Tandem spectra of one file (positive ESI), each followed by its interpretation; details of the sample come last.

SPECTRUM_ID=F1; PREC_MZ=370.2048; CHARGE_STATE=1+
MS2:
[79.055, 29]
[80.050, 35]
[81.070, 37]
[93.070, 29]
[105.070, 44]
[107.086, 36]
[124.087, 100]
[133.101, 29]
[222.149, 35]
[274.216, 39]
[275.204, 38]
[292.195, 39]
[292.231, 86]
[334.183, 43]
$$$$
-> Best ion formula, uncertain: C19H32NO4S+. (p = 0.53). Retention 4.2 min.
Peak assignments: 334.183 C19H28NO2S+ loss of 2 H2O | 274.216 C18H28NO+ loss of CH4O3S | 222.149 C13H20NO2+ loss of C6H12O2S | 133.101 C10H13+ | 107.086 C8H11+ | 105.070 C8H9+ | 93.070 C7H9+ | 81.070 C6H9+ | 80.050 C5H6N+ | 79.055 C6H7+

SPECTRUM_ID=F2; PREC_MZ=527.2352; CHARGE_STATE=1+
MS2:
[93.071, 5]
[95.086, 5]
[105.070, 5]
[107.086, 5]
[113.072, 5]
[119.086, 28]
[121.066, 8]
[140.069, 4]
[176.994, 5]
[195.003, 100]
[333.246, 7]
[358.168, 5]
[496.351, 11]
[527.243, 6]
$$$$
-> Low-mass fragments fit 119.086 C9H11+, 105.070 C8H9+. Retention 4.8 min.

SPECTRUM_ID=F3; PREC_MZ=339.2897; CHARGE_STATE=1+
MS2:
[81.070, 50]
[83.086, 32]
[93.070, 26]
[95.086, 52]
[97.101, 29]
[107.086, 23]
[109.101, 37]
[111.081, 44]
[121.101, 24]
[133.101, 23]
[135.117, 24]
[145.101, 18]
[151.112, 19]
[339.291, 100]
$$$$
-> Likely formula C21H40O4 ([M+H-H2O]+, ion C21H39O3+). (p = 0.88). Retention 5.6 min.
Peak assignments: 339.291 C21H39O3+ (precursor) | 151.112 C10H15O+ loss of C11H24O2 | 145.101 C11H13+ loss of C10H26O3 | 135.117 C10H15+ | 133.101 C10H13+ | 121.101 C9H13+ | 111.081 C7H11O+ | 109.101 C8H13+ | 107.086 C8H11+ | 97.101 C7H13+ | 95.086 C7H11+ | 93.070 C7H9+ | 83.086 C6H11+ | 81.070 C6H9+

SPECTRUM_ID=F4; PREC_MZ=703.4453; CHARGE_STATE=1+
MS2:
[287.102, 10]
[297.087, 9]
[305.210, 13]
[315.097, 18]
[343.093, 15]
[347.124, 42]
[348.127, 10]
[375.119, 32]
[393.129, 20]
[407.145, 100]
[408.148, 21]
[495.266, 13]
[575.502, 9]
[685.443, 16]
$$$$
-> Unknown. Retention 6.0 min.

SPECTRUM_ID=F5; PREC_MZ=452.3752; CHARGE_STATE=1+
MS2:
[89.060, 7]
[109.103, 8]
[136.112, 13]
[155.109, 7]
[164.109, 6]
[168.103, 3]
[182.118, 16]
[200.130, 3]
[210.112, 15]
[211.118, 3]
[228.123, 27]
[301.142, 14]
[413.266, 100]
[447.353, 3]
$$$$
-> Low-mass fragments fit 136.112 C9H14N+, 89.060 C4H9O2+. Retention 6.0 min.

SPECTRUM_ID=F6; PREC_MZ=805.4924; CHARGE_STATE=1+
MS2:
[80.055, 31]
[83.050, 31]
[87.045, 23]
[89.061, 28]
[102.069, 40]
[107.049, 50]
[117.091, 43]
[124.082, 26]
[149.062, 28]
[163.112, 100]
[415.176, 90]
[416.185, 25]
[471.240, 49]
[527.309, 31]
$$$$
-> Low-mass fragments fit 83.050 C5H7O+. Retention 6.0 min.

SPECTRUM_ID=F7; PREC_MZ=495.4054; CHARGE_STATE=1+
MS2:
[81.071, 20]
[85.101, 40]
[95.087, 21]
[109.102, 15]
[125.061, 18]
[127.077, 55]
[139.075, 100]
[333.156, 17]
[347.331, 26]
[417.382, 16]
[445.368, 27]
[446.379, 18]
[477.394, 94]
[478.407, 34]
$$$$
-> Losses from the precursor: H2O to 477.394. Low-mass fragments fit 85.101 C6H13+, 81.071 C6H9+. Retention 6.0 min.

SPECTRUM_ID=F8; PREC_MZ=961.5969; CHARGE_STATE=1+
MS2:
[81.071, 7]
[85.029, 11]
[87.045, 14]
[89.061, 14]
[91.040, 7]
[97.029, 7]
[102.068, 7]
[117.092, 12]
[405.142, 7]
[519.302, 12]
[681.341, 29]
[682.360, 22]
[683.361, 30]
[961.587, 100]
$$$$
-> Low-mass fragments fit 117.092 C6H13O2+, 97.029 C5H5O2+, 91.040 C3H7O3+, 89.061 C4H9O2+, 87.045 C4H7O2+, 85.029 C4H5O2+, 81.071 C6H9+. Commonly read as 89.061 (polyethylene glycol unit), though other structures fit. Retention 6.2 min.

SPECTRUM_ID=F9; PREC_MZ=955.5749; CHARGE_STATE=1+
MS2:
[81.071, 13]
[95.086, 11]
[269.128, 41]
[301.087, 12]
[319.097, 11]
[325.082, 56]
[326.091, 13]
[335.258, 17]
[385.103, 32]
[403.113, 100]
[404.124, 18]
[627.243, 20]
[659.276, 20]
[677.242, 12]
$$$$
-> Low-mass fragments fit 95.086 C7H11+, 81.071 C6H9+. Retention 6.7 min.

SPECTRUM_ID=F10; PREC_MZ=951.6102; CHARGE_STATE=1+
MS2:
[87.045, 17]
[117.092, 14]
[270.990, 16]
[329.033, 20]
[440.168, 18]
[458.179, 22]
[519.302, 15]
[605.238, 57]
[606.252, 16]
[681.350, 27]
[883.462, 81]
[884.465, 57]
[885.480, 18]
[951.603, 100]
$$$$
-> Low-mass fragments fit 117.092 C6H13O2+, 87.045 C4H7O2+. Retention 6.7 min.

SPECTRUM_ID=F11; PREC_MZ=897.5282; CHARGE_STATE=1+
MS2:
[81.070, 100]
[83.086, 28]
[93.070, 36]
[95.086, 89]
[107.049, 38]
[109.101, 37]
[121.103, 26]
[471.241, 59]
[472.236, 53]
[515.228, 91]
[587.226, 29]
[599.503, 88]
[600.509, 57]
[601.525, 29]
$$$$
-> Low-mass fragments fit 109.101 C8H13+, 95.086 C7H11+, 93.070 C7H9+, 83.086 C6H11+, 81.070 C6H9+. Retention 6.9 min.

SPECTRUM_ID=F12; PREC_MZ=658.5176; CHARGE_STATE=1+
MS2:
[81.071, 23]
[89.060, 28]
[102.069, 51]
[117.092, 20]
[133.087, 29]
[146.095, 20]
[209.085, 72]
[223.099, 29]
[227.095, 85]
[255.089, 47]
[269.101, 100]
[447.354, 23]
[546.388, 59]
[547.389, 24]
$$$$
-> Low-mass fragments fit 89.060 C4H9O2+, 81.071 C6H9+. Commonly read as 89.060 (polyethylene glycol unit), though other structures fit. Retention 6.9 min.

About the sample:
Species: Zea mays with Bacillus subtilis
MS platform: Q-Exactive
Preparation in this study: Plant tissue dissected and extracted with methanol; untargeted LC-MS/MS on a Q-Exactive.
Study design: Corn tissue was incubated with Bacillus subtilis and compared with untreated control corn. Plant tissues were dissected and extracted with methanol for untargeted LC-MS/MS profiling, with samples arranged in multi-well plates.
Treatment: Bacillus subtilis inoculation
Material: corn plant tissue
Extract: methanol
Title: Corn-Bacillus Interaction V
